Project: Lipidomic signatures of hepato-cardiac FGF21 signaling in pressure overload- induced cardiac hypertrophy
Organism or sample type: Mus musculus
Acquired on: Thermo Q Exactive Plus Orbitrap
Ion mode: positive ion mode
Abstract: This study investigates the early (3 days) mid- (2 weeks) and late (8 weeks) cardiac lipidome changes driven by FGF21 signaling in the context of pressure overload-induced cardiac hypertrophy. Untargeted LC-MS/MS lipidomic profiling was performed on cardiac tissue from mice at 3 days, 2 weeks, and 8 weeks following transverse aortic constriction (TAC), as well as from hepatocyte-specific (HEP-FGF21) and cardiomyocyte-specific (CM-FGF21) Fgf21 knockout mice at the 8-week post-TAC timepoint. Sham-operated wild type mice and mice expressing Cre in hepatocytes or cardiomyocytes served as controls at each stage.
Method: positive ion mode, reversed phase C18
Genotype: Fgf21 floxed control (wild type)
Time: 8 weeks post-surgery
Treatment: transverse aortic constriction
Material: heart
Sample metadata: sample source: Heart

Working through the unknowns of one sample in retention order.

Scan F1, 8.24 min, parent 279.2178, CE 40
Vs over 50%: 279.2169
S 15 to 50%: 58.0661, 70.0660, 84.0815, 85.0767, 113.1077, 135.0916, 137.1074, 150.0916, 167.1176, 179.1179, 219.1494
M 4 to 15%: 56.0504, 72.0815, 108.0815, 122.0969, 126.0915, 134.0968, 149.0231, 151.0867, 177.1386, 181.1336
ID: Low-mass fragments fit 113.1077 C6H13N2+, 108.0815 C7H10N+, 85.0767 C4H9N2+, 84.0815 C5H10N+, 72.0815 C4H10N+, 70.0660 C4H8N+. No formula scored well. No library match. The spectrum may be mixed.

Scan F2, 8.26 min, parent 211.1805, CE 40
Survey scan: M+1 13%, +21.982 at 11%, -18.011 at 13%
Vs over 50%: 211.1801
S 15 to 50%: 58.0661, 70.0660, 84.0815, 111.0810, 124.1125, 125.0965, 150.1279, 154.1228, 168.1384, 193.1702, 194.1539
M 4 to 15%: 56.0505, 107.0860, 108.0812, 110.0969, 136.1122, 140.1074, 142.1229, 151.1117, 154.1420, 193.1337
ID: Precursor loses NH3 to 194.1539, H2O to 193.1702. Low-mass fragments fit 140.1074 C8H14NO+, 136.1122 C9H14N+, 125.0965 C8H13O+, 124.1125 C8H14N+, 111.0810 C7H11O+, 110.0969 C7H12N+, 108.0812 C7H10N+, 107.0860 C8H11+, 84.0815 C5H10N+, 70.0660 C4H8N+. No formula scored well. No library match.

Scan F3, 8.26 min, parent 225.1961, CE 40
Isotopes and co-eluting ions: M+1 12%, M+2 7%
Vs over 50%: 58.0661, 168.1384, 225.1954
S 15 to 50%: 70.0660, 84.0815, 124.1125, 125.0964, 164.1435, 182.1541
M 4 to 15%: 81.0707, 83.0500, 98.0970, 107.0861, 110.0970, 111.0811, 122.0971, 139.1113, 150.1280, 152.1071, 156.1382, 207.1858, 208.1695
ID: Precursor loses NH3 to 208.1695, H2O to 207.1858. Low-mass fragments fit 150.1280 C10H16N+, 125.0964 C8H13O+, 124.1125 C8H14N+, 111.0811 C7H11O+, 110.0970 C7H12N+, 107.0861 C8H11+, 98.0970 C6H12N+, 84.0815 C5H10N+, 83.0500 C5H7O+, 81.0707 C6H9+, 70.0660 C4H8N+. No formula scored well. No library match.

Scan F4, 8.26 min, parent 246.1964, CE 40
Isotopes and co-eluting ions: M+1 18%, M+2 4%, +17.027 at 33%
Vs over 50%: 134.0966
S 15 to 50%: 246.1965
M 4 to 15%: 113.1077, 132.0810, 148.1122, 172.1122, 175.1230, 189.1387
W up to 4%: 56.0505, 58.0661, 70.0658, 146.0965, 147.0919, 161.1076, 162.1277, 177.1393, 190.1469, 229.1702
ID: Formula candidates: C15H24N3+ (54% of fragment height). If right, neutral C15H23N3, [M+H]+. If C15H24N3+: peaks explained: 189.1387 C12H17N2+, 175.1230 C11H15N2+, 172.1122 C12H14N+, 148.1122 C10H14N+, 132.0810 C9H10N+, 113.1077 C6H13N2+. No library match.

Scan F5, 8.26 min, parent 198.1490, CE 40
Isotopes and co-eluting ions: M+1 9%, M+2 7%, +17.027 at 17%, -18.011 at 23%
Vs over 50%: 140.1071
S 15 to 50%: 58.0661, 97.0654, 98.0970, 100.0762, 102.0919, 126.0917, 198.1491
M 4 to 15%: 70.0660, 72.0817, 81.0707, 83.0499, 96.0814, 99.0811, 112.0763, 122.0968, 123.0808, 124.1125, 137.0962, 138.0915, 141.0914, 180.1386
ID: Ion C11H20NO2+, likely [M+H]+ of C11H19NO2; structure open.
Peaks: 198.1491 C11H20NO2+ precursor; 180.1386 C11H18NO+ (loss of H2O); 141.0914 C8H13O2+ (loss of C3H7N); 140.1071 C8H14NO+ (loss of C3H6O); 138.0915 C8H12NO+ (loss of C3H8O); 137.0962 C9H13O+ (loss of C2H7NO); 126.0917 C7H12NO+ (loss of C4H8O); 124.1125 C8H14N+ (loss of C3H6O2); 123.0808 C8H11O+ (loss of C3H9NO); 112.0763 C6H10NO+ (loss of C5H10O); 102.0919 C5H12NO+ (loss of C6H8O); 100.0762 C5H10NO+ (loss of C6H10O); 99.0811 C6H11O+ (loss of C5H9NO); 98.0970 C6H12N+; 97.0654 C6H9O+; 96.0814 C6H10N+; 83.0499 C5H7O+; 81.0707 C6H9+; 72.0817 C4H10N+; 70.0660 C4H8N+; 58.0661 C3H8N+

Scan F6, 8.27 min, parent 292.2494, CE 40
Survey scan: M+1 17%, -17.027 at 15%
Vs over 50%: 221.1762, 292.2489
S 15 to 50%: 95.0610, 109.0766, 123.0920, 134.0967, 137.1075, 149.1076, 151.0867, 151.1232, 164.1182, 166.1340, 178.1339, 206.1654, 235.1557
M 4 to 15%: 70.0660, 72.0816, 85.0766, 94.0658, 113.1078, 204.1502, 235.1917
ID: Low-mass fragments fit 151.1232 C9H15N2+, 149.1076 C9H13N2+, 137.1075 C8H13N2+, 123.0920 C7H11N2+, 113.1078 C6H13N2+, 109.0766 C6H9N2+, 95.0610 C5H7N2+, 85.0766 C4H9N2+, 72.0816 C4H10N+, 70.0660 C4H8N+. No formula scored well. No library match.

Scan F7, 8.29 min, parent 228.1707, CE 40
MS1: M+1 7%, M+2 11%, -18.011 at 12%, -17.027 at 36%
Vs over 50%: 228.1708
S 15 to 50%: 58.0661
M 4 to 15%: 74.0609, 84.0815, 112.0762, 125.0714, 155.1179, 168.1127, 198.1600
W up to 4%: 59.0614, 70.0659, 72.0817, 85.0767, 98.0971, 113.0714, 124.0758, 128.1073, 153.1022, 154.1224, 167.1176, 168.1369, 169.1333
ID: Best ion formula, uncertain: C11H22N3O2+. Another ion of the same compound would help confirm this.
Peaks: 228.1708 C11H22N3O2+ precursor; 155.1179 C8H15N2O+ (loss of C3H7NO); 153.1022 C8H13N2O+ (loss of C3H9NO); 128.1073 C7H14NO+; 125.0714 C6H9N2O+; 124.0758 C7H10NO+; 113.0714 C5H9N2O+; 112.0762 C6H10NO+; 98.0971 C6H12N+; 85.0767 C4H9N2+; 84.0815 C5H10N+; 74.0609 C3H8NO+; 72.0817 C4H10N+; 70.0659 C4H8N+; 59.0614 C2H7N2+; 58.0661 C3H8N+

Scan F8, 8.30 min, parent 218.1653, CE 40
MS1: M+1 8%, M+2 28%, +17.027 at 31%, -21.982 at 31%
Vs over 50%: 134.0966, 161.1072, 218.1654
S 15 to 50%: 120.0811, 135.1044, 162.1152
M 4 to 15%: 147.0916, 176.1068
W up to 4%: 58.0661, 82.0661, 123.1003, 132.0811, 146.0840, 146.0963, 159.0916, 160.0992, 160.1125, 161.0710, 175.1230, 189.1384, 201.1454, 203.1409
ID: Best ion formula, uncertain: C13H20N3+.
Peaks: 218.1654 C13H20N3+ precursor; 162.1152 C10H14N2+•; 161.1072 C10H13N2+ (loss of C3H7N); 147.0916 C9H11N2+ (loss of C4H9N)

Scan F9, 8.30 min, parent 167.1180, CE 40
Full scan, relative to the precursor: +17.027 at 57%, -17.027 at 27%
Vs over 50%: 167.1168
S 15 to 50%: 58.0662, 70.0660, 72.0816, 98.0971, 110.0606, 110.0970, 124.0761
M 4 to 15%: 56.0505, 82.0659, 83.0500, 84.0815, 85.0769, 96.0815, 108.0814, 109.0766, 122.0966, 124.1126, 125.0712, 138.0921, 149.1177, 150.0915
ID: Precursor loses NH3 to 150.0915, C3H6 to 125.0712, HNCO to 124.1126. Low-mass fragments fit 138.0921 C8H12NO+, 125.0712 C6H9N2O+, 124.1126 C8H14N+, 124.0761 C7H10NO+, 110.0970 C7H12N+, 110.0606 C6H8NO+, 109.0766 C6H9N2+, 108.0814 C7H10N+, 98.0971 C6H12N+, 96.0815 C6H10N+, 85.0769 C4H9N2+, 84.0815 C5H10N+, 83.0500 C5H7O+, 82.0659 C5H8N+, 72.0816 C4H10N+, 70.0660 C4H8N+. No formula scored well. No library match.

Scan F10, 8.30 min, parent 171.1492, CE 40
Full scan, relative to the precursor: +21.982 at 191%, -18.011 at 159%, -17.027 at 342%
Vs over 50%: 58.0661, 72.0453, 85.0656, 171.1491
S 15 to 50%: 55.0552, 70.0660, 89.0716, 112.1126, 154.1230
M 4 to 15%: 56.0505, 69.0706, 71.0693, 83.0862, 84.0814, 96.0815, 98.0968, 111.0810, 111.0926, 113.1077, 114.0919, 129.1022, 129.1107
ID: Ion C9H19N2O+, likely [M+H]+ of C9H18N2O; structure open.
Peaks: 171.1491 C9H19N2O+ precursor; 154.1230 C9H16NO+ (loss of NH3); 129.1022 C6H13N2O+ (loss of C3H6); 114.0919 C6H12NO+ (loss of C3H7N); 113.1077 C6H13N2+ (loss of C3H6O); 112.1126 C7H14N+ (loss of C2H5NO); 111.0926 C6H11N2+ (loss of C3H8O); 111.0810 C7H11O+ (loss of C2H8N2); 98.0968 C6H12N+ (loss of C3H7NO); 96.0815 C6H10N+ (loss of C3H9NO); 89.0716 C3H9N2O+ (loss of C6H10); 85.0656 C5H9O+ (loss of C4H10N2); 84.0814 C5H10N+ (loss of C4H9NO); 83.0862 C6H11+ (loss of C3H8N2O); 72.0453 C3H6NO+ (loss of C6H13N); 70.0660 C4H8N+; 69.0706 C5H9+; 58.0661 C3H8N+; 56.0505 C3H6N+; 55.0552 C4H7+

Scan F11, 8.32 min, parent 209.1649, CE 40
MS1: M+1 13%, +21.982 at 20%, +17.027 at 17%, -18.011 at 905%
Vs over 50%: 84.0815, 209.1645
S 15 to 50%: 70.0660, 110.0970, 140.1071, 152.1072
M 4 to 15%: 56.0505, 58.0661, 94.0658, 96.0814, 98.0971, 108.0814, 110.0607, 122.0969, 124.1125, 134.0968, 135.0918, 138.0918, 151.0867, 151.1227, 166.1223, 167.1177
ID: Ion C12H21N2O+, likely [M+H]+ of C12H20N2O; structure open.
Peaks: 209.1645 C12H21N2O+ precursor; 152.1072 C9H14NO+ (loss of C3H7N); 151.0867 C8H11N2O+ (loss of C4H10); 140.1071 C8H14NO+ (loss of C4H7N); 138.0918 C8H12NO+ (loss of C4H9N); 124.1125 C8H14N+ (loss of C4H7NO); 110.0970 C7H12N+ (loss of C5H9NO); 110.0607 C6H8NO+ (loss of C6H13N); 108.0814 C7H10N+; 98.0971 C6H12N+; 96.0814 C6H10N+; 94.0658 C6H8N+; 84.0815 C5H10N+; 70.0660 C4H8N+; 58.0661 C3H8N+; 56.0505 C3H6N+

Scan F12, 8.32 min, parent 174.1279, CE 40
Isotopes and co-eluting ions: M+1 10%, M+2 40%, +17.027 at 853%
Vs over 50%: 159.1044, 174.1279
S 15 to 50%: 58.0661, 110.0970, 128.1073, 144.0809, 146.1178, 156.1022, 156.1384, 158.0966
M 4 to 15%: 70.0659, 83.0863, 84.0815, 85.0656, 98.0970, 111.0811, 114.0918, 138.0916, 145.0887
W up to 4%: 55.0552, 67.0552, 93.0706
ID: Ion C12H16N+, likely [M+H]+ of C12H15N; structure open.
Candidates for C12H15N [M+H]+, with the chance of each: 2,3,3,5-tetramethylindole, CC1=Nc2ccc(C)cc2C1(C)C, p=0.10; other, p=0.90
Peaks: 174.1279 C12H16N+ precursor; 159.1044 C11H13N+•; 158.0966 C11H12N+ (loss of CH4); 144.0809 C10H10N+ (loss of C2H6); 110.0970 C7H12N+ (loss of C5H4); 98.0970 C6H12N+ (loss of C6H4); 84.0815 C5H10N+ (loss of C7H6); 83.0863 C6H11+ (loss of C6H5N); 70.0659 C4H8N+; 58.0661 C3H8N+

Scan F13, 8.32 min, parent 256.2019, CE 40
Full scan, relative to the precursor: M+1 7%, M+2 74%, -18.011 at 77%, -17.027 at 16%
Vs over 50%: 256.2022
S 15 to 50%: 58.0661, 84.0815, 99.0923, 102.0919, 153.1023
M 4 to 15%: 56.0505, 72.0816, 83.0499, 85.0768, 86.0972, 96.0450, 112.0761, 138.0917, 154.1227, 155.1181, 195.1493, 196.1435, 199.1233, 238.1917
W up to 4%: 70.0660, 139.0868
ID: Precursor loses H2O to 238.1917. Low-mass fragments fit 138.0917 C8H12NO+, 112.0761 C6H10NO+, 102.0919 C5H12NO+, 99.0923 C5H11N2+, 96.0450 C5H6NO+, 86.0972 C5H12N+, 85.0768 C4H9N2+, 84.0815 C5H10N+, 83.0499 C5H7O+, 72.0816 C4H10N+, 70.0660 C4H8N+. No formula scored well. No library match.

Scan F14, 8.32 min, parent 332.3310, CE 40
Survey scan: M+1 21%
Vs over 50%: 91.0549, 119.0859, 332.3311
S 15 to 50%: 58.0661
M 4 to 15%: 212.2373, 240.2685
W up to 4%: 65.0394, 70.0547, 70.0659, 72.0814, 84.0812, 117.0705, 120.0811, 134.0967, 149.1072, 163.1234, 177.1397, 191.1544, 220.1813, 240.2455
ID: [M]+ of C23H42N; a weak lead is Benzyl-dimethyl-tetradecylammonium, CCCCCCCCCCCCCC[N+](C)(C)Cc1ccccc1 or something close to it.
Candidates for C23H42N [M]+, with the chance of each: dodecyl-[(4-ethylphenyl)methyl]-dimethylazanium, CCCCCCCCCCCC[N+](C)(C)Cc1ccc(CC)cc1, p=0.27; Benzyl-dimethyl-tetradecylammonium, CCCCCCCCCCCCCC[N+](C)(C)Cc1ccccc1, p=0.08; dodecyl-dimethyl-(1-phenylpropan-2-yl)azanium, CCCCCCCCCCCC[N+](C)(C)C(C)Cc1ccccc1, p=0.06; other, p=0.59
Peaks: 332.3311 C23H42N+ precursor; 119.0859 C9H11+; 117.0705 C9H9+; 91.0549 C7H7+; 58.0661 C3H8N+

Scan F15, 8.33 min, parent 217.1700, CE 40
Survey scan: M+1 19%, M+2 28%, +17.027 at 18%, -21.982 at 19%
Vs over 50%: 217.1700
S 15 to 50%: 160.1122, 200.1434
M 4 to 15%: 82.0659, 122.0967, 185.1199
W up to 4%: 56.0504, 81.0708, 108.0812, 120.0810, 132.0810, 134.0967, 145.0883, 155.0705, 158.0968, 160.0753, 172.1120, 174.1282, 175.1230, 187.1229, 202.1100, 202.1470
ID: Ion C14H21N2+, likely [M+H]+ of C14H20N2; structure open.
Peaks: 217.1700 C14H21N2+ precursor; 185.1199 C13H15N+•; 175.1230 C11H15N2+ (loss of C3H6); 174.1282 C12H16N+ (loss of C2H5N); 160.1122 C11H14N+ (loss of C3H7N); 158.0968 C11H12N+ (loss of C3H9N); 132.0810 C9H10N+ (loss of C5H11N); 108.0812 C7H10N+; 82.0659 C5H8N+; 81.0708 C6H9+; 56.0504 C3H6N+

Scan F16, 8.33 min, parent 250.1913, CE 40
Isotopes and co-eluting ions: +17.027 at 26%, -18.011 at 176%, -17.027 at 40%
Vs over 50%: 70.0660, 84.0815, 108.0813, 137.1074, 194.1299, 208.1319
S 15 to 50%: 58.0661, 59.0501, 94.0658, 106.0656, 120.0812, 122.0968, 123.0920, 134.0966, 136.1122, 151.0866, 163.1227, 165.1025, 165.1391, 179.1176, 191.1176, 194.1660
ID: Best ion formula, uncertain: C14H24N3O+. Another ion of the same compound would help confirm this.
Peaks: 194.1660 C11H20N3+ (loss of C3H4O); 194.1299 C10H16N3O+ (loss of C4H8); 165.1391 C10H17N2+ (loss of C4H7NO); 165.1025 C9H13N2O+ (loss of C5H11N); 151.0866 C8H11N2O+ (loss of C6H13N); 137.1074 C8H13N2+; 136.1122 C9H14N+; 123.0920 C7H11N2+; 108.0813 C7H10N+; 106.0656 C7H8N+; 94.0658 C6H8N+; 84.0815 C5H10N+; 70.0660 C4H8N+; 59.0501 C3H7O+; 58.0661 C3H8N+

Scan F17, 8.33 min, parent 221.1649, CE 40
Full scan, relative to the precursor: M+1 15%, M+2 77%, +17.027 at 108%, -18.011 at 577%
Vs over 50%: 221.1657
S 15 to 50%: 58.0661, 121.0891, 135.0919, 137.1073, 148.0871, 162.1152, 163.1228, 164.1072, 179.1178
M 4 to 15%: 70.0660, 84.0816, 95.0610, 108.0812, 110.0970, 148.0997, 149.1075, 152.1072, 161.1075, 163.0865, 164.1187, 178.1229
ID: Best ion formula, uncertain: C13H21N2O+. Another ion of the same compound would help confirm this.
Peaks: 221.1657 C13H21N2O+ precursor; 178.1229 C11H16NO+ (loss of C2H5N); 164.1072 C10H14NO+ (loss of C3H7N); 163.0865 C9H11N2O+ (loss of C4H10); 162.1152 C10H14N2+•; 161.1075 C10H13N2+ (loss of C3H8O); 152.1072 C9H14NO+ (loss of C4H7N); 149.1075 C9H13N2+ (loss of C4H8O); 148.0997 C9H12N2+•; 137.1073 C8H13N2+ (loss of C5H8O); 121.0891 C8H11N+•; 110.0970 C7H12N+; 108.0812 C7H10N+; 95.0610 C5H7N2+; 84.0816 C5H10N+; 70.0660 C4H8N+; 58.0661 C3H8N+

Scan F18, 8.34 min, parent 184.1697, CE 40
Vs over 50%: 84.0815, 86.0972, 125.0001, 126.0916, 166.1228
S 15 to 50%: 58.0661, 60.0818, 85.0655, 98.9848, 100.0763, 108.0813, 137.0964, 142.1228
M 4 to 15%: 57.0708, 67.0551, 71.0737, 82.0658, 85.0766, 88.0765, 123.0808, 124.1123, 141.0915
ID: Best ion formula, uncertain: C11H22NO+. The call may need more than this one scan. The spectrum may be mixed.
Peaks: 142.1228 C8H16NO+ (loss of C3H6); 126.0916 C7H12NO+ (loss of C4H10); 124.1123 C8H14N+ (loss of C3H8O); 100.0763 C5H10NO+ (loss of C6H12); 88.0765 C4H10NO+ (loss of C7H12); 86.0972 C5H12N+ (loss of C6H10O); 85.0655 C5H9O+ (loss of C6H13N); 84.0815 C5H10N+; 82.0658 C5H8N+; 67.0551 C5H7+; 60.0818 C3H10N+; 58.0661 C3H8N+; 57.0708 C4H9+

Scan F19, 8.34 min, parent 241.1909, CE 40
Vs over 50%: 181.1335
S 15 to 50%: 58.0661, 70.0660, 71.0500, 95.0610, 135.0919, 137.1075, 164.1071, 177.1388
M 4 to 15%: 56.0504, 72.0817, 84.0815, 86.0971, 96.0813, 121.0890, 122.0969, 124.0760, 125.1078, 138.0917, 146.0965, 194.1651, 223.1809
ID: Low-mass fragments fit 138.0917 C8H12NO+, 137.1075 C8H13N2+, 125.1078 C7H13N2+, 124.0760 C7H10NO+, 96.0813 C6H10N+, 95.0610 C5H7N2+, 86.0971 C5H12N+, 84.0815 C5H10N+, 72.0817 C4H10N+, 71.0500 C4H7O+, 70.0660 C4H8N+. No formula scored well. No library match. The spectrum may be mixed.

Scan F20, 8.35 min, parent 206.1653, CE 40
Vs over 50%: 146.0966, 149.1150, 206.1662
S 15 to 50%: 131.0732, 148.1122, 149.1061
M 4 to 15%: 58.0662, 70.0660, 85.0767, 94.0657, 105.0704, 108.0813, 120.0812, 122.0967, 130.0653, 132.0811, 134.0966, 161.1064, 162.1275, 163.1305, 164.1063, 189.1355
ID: Low-mass fragments fit 132.0811 C9H10N+, 108.0813 C7H10N+, 105.0704 C8H9+, 94.0657 C6H8N+, 85.0767 C4H9N2+, 70.0660 C4H8N+. No formula scored well. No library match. The spectrum may be mixed.

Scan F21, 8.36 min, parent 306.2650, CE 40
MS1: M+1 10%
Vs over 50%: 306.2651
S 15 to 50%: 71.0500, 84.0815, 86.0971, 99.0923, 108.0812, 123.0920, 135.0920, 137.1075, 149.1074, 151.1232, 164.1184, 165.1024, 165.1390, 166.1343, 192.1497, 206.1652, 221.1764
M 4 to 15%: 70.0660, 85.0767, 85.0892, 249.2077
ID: Low-mass fragments fit 166.1343 C9H16N3+, 165.1390 C10H17N2+, 151.1232 C9H15N2+, 137.1075 C8H13N2+, 123.0920 C7H11N2+, 99.0923 C5H11N2+, 86.0971 C5H12N+, 85.0767 C4H9N2+, 84.0815 C5H10N+, 71.0500 C4H7O+, 70.0660 C4H8N+. No formula scored well. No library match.

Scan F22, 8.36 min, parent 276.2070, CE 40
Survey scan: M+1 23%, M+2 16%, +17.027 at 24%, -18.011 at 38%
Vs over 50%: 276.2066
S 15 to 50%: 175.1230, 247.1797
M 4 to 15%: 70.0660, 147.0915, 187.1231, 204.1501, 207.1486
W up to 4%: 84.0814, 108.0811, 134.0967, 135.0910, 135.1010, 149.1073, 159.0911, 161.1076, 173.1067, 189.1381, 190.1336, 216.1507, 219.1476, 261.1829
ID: Low-mass fragments fit 108.0811 C7H10N+, 84.0814 C5H10N+, 70.0660 C4H8N+. No formula scored well. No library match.
